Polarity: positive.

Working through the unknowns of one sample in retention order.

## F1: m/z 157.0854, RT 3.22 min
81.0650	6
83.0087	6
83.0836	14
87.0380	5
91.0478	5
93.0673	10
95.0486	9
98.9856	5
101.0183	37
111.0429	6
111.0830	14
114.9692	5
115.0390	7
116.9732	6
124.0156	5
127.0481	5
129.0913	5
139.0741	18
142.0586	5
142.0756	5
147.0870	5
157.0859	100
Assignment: Composition C8H13O3+; not identified further. A better scan would help confirm this.

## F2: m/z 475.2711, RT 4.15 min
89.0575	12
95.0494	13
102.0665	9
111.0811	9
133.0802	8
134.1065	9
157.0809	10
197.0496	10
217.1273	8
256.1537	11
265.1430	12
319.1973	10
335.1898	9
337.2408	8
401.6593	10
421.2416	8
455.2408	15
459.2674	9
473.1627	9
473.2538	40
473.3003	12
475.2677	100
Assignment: Fragments with one fitting formula: 95.0494 C6H7O+.

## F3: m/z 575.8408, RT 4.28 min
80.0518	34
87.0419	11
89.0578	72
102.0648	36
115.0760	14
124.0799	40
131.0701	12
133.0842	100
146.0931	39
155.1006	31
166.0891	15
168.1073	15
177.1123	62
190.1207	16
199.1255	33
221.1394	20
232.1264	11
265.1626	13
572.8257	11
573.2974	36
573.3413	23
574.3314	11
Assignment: Fragments with one fitting formula: 131.0701 C6H11O3+.
